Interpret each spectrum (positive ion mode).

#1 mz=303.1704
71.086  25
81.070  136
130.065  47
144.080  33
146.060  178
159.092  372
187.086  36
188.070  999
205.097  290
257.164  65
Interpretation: C17H23N2O3+; most likely C17H22N2O3 as [M+H]+. No structure assigned. Class: Carboxylic acids and derivatives. Confidence 0.99. Retention 4.5 min.
Assigned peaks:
257.164 C16H21N2O+ loss of CH2O2
205.097 C11H13N2O2+ loss of C6H10O
188.070 C11H10NO2+
159.092 C10H11N2+
146.060 C9H8NO+
130.065 C9H8N+
81.070 C6H9+
Possible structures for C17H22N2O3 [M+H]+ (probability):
2-(hexanoylamino)-3-(1H-indol-3-yl)propanoic acid, CCCCCC(=O)NC(Cc1c[nH]c2ccccc12)C(=O)O (in silico) (0.09)
3-(1H-indol-3-yl)-2-(3-methylpentanoylamino)propanoic acid, CCC(C)CC(=O)NC(Cc1c[nH]c2ccccc12)C(=O)O (0.08)
CC(C)C(C)C(=O)NC(Cc1c[nH]c2ccccc12)C(=O)O (0.07)
none of these (0.76)

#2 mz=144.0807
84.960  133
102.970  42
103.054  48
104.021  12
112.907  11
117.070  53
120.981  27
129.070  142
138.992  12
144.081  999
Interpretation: The ion is C10H10N+. Retention 4.5 min.

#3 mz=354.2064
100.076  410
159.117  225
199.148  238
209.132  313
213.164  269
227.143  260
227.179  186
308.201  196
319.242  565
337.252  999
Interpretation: Tentative composition C22H28NO3+. Confidence 0.55. Retention 4.5 min.
Assigned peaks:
308.201 C21H26NO+ loss of CH2O2
227.179 C17H23+
227.143 C16H19O+
213.164 C16H21+
209.132 C16H17+
199.148 C15H19+
159.117 C12H15+
100.076 C5H10NO+

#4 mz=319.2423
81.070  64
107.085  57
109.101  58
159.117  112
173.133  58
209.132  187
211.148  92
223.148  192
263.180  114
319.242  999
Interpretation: Tentative composition C24H31+. Confidence 0.77. Retention 4.5 min.
Assigned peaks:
319.242 precursor
263.180 C20H23+ loss of C4H8
223.148 C17H19+ loss of C7H12
211.148 C16H19+
209.132 C16H17+
173.133 C13H17+
159.117 C12H15+
109.101 C8H13+
107.085 C8H11+
81.070 C6H9+

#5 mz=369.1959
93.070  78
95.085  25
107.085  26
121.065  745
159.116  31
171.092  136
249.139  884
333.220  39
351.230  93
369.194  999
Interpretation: Tentative formulas, best first: C25H25N2O+ 0.89. If right, neutral C25H24N2O, [M+H]+. If C25H25N2O+: peaks explained: 249.139 C17H17N2+, 171.092 C11H11N2+, 121.065 C8H9O+, 93.070 C7H9+. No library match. Retention 4.6 min.

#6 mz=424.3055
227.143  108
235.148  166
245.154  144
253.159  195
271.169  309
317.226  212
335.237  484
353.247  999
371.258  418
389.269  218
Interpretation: Tentatively 7-Ketodeoxycholic acid, CC(CCC(=O)O)C1CCC2C3C(=O)CC4CC(O)CCC4(C)C3CC(O)C12C (C24H38O5, [M+NH4]+). Confidence 0.66. Retention 4.6 min.
Assigned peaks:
389.269 C24H37O4+ loss of H2O + NH3
371.258 C24H35O3+ loss of 2 H2O + NH3
353.247 C24H33O2+ loss of H9NO3
335.237 C24H31O+ loss of H11NO4
227.143 C16H19O+
Possible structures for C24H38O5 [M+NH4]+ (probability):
7-Ketodeoxycholic acid, CC(CCC(=O)O)C1CCC2C3C(=O)CC4CC(O)CCC4(C)C3CC(O)C12C (0.66)
none of these (0.34)

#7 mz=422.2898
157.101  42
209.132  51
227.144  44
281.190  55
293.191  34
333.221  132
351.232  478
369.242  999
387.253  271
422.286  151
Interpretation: [M+NH4]+ of C24H36O5; a weak lead is 3a-7,12-diketo-cholanic-acid, CC(CCC(=O)O)C1CCC2C3C(=O)CC4CC(O)CCC4(C)C3CC(=O)C12C or something close to it. Class: Steroids and steroid derivatives. Confidence 0.67. Retention 4.6 min.
Assigned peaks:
422.286 precursor
387.253 C24H35O4+ loss of H2O + NH3
369.242 C24H33O3+ loss of 2 H2O + NH3
351.232 C24H31O2+ loss of H9NO3
333.221 C24H29O+ loss of H11NO4
227.144 C16H19O+
209.132 C16H17+
157.101 C12H13+
Possible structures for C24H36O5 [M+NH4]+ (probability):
3a-7,12-diketo-cholanic-acid, CC(CCC(=O)O)C1CCC2C3C(=O)CC4CC(O)CCC4(C)C3CC(=O)C12C (0.44)
none of these (0.56)

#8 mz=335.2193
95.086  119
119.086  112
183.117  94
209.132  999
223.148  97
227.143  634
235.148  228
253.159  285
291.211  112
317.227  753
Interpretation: Tentative composition C20H31O4+. Some main peaks are unassigned, so the spectrum may be mixed. Retention 4.7 min.

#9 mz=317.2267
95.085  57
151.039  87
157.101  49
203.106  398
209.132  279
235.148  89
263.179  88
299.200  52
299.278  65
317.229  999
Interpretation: Small ions: 157.101 C12H13+, 95.085 C7H11+. No confident formula. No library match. Retention 4.7 min.

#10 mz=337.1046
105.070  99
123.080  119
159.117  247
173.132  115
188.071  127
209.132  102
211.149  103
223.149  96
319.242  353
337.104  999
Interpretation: Tentative composition C18H18NaO5+. Another ion of the same compound would help confirm this. Confidence 0.68. Retention 4.7 min.
Assigned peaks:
337.104 precursor
209.132 C16H17+
159.117 C12H15+
123.080 C8H11O+
105.070 C8H9+

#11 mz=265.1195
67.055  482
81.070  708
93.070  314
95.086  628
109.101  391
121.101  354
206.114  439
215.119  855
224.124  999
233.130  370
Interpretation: Small ions: 121.101 C9H13+, 109.101 C8H13+, 95.086 C7H11+, 93.070 C7H9+, 81.070 C6H9+, 67.055 C5H7+. No confident formula. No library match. Retention 4.7 min.

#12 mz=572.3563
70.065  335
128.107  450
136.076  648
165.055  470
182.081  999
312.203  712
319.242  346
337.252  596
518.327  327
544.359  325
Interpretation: Small ions: 136.076 C8H10NO+, 128.107 C7H14NO+, 70.065 C4H8N+. Often a marker: 136.076 (tyrosine immonium), 70.065 (proline immonium); isomers are possible. No confident formula. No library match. Retention 4.8 min.

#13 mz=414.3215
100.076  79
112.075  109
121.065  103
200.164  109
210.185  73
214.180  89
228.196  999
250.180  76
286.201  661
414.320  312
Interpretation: Tentative composition C23H44NO5+. This scan alone may not settle the call. Confidence 0.86. Retention 4.8 min.
Assigned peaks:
414.320 precursor
286.201 C15H28NO4+
228.196 C13H26NO2+
214.180 C12H24NO2+
210.185 C13H24NO+
200.164 C11H22NO2+
121.065 C8H9O+
112.075 C6H10NO+
100.076 C5H10NO+

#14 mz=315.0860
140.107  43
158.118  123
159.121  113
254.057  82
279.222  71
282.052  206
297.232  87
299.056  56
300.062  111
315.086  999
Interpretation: Tentative composition C17H15O6+. Retention 4.8 min.

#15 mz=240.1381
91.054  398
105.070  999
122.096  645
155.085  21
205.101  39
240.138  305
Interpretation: [M+H]+ of C16H17NO, probably 2-phenyl-N-(2-phenylethyl)acetamide, O=C(Cc1ccccc1)NCCc1ccccc1. Class: Benzene and substituted derivatives. Confidence 0.72. Retention 4.8 min.
Assigned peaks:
240.138 precursor
122.096 C8H12N+
105.070 C8H9+
91.054 C7H7+ benzyl/tropylium
Possible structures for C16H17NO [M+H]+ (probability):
2-phenyl-N-(2-phenylethyl)acetamide, O=C(Cc1ccccc1)NCCc1ccccc1 (0.72)
none of these (0.28)

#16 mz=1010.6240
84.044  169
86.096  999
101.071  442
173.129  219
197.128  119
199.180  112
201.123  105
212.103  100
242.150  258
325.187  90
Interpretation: Small ions: 173.129 C8H17N2O2+, 101.071 C4H9N2O+, 86.096 C5H12N+, 84.044 C4H6NO+. Often a marker: 86.096 (leucine or isoleucine immonium), 84.044 (glutamate or glutamine fragment); isomers are possible. No confident formula. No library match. Retention 4.8 min.

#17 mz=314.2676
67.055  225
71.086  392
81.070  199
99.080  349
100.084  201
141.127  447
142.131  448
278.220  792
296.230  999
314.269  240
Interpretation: Tentative composition C18H36NO3+. Some main peaks are unassigned, so the spectrum may be mixed. Retention 4.8 min.

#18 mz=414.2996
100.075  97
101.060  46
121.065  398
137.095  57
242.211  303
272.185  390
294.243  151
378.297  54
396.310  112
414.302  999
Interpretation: Tentative composition C26H40NO3+. Confidence 0.52. Retention 4.8 min.
Assigned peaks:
414.302 precursor
294.243 C18H32NO2+
242.211 C14H28NO2+
137.095 C9H13O+
121.065 C8H9O+
101.060 C5H9O2+
100.075 C5H10NO+

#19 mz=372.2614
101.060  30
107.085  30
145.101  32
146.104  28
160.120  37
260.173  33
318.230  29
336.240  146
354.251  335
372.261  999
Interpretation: The ion is C24H35O3+. The selected precursor is its M+1 isotope peak. Retention 4.9 min.

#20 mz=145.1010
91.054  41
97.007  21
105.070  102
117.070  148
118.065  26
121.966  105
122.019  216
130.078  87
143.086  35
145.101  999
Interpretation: The ion is C11H13+. Retention 5.0 min.

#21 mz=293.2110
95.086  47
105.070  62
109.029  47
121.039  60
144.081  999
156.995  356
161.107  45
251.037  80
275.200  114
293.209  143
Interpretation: Tentative composition C18H29O3+. Some main peaks are unassigned, so the spectrum may be mixed. Retention 5.0 min.

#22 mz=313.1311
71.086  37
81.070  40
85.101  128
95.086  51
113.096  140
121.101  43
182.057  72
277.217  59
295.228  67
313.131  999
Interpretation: Small ions: 121.101 C9H13+, 113.096 C7H13O+, 95.086 C7H11+, 85.101 C6H13+, 81.070 C6H9+, 71.086 C5H11+. No confident formula. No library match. Retention 5.1 min.

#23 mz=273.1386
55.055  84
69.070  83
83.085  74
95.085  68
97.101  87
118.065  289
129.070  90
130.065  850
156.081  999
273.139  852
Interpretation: C19H17N2+; most likely C19H16N2 as [M+H]+. No structure assigned. Confidence 0.70. Retention 5.1 min.
Assigned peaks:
273.139 precursor
156.081 C11H10N+
130.065 C9H8N+
129.070 C10H9+
118.065 C8H8N+
95.085 C7H11+
69.070 C5H9+
55.055 C4H7+
Possible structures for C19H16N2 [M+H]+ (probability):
CC=C(c1c[nH]c2ccccc12)c1c[nH]c2ccccc12 (in silico) (0.07)
CC(=Cc1c[nH]c2ccccc12)c1c[nH]c2ccccc12 (in silico) (0.03)
none of these (0.90)

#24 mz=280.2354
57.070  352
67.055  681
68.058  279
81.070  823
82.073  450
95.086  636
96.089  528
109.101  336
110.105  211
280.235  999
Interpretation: The ion is C18H31O2+. The selected precursor is its M+1 isotope peak. Confidence 0.98. Retention 5.1 min.

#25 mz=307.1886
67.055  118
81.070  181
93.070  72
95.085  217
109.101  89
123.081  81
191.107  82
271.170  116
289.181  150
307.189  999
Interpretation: Tentative composition C16H28NaO4+. This scan alone may not settle the call. Confidence 0.74. Retention 5.1 min.
Assigned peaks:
307.189 precursor
123.081 C8H11O+
109.101 C8H13+
95.085 C7H11+
93.070 C7H9+
81.070 C6H9+
67.055 C5H7+

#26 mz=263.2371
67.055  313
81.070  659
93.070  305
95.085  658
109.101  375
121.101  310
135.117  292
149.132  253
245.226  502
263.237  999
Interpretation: The ion is C18H31O+. Class: Fatty Acyls. Confidence 1.00. Retention 5.2 min.
Assigned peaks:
263.237 precursor
245.226 C18H29+ loss of H2O
149.132 C11H17+
135.117 C10H15+
121.101 C9H13+
109.101 C8H13+
95.085 C7H11+
93.070 C7H9+
81.070 C6H9+
67.055 C5H7+

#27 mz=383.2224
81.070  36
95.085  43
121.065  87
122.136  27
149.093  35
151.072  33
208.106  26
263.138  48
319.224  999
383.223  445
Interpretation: Small ions: 121.065 C8H9O+. No confident formula. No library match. Retention 5.2 min.

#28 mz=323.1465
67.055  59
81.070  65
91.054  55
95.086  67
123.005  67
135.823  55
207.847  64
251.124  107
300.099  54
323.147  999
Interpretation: Tentative composition C15H24NaO6+. Confidence 0.89. Retention 5.3 min.
Assigned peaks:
323.147 precursor
251.124 C12H20NaO4+ loss of C3H4O2
123.005 C4H4NaO3+
95.086 C7H11+
91.054 C7H7+
81.070 C6H9+
67.055 C5H7+

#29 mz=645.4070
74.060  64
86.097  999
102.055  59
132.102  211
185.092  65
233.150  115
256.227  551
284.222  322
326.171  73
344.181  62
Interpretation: Small ions: 132.102 C6H14NO2+, 102.055 C4H8NO2+, 86.097 C5H12N+, 74.060 C3H8NO+. Often a marker: 86.097 (leucine or isoleucine immonium); isomers are possible. Tentative formulas, best first: C31H57N4O10+ 0.28. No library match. Retention 5.3 min.

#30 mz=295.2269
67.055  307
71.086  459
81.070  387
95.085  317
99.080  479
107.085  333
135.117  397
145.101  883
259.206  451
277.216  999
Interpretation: C18H31O3+; most likely C18H30O3 as [M+H]+. No structure assigned. Class: Fatty Acyls. Confidence 0.94. Retention 5.3 min.
Assigned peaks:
277.216 C18H29O2+ loss of H2O
259.206 C18H27O+ loss of 2 H2O
145.101 C11H13+
135.117 C10H15+
107.085 C8H11+
99.080 C6H11O+
95.085 C7H11+
81.070 C6H9+
71.086 C5H11+
67.055 C5H7+

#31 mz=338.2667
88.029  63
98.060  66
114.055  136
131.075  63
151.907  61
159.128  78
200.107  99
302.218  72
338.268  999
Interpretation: Tentative composition C18H37NNaO3+. Another ion of the same compound would help confirm this. Retention 5.4 min.

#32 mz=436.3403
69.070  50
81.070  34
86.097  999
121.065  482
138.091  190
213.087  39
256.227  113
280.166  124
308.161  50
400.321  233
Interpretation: C24H47NNaO4+; most likely C24H47NO4 as [M+Na]+. No structure assigned. Another ion of the same compound would help confirm this. Confidence 0.76. Retention 5.4 min.
Assigned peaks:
256.227 C15H30NO2+
138.091 C8H12NO+
121.065 C8H9O+
86.097 C5H12N+
69.070 C5H9+

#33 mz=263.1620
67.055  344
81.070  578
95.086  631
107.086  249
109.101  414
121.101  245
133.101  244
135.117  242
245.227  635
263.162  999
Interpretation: Tentative composition C14H24NaO3+. Confidence 0.72. Retention 5.5 min.
Assigned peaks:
263.162 precursor
135.117 C10H15+
133.101 C10H13+
121.101 C9H13+
109.101 C8H13+
107.086 C8H11+
95.086 C7H11+
81.070 C6H9+
67.055 C5H7+

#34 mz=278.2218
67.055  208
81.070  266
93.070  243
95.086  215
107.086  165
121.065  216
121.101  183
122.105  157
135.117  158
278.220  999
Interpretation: Tentative formulas, best first: C16H28N3O+ 0.55. If right, neutral C16H27N3O, [M+H]+. If C16H28N3O+: fragment formulas: 135.117 C10H15+, 121.101 C9H13+, 121.065 C8H9O+, 107.086 C8H11+, 95.086 C7H11+, 93.070 C7H9+, 81.070 C6H9+, 67.055 C5H7+. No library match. Retention 5.5 min.

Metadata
Source given for the study: environmental samples
Instrument: Q Exactive
Study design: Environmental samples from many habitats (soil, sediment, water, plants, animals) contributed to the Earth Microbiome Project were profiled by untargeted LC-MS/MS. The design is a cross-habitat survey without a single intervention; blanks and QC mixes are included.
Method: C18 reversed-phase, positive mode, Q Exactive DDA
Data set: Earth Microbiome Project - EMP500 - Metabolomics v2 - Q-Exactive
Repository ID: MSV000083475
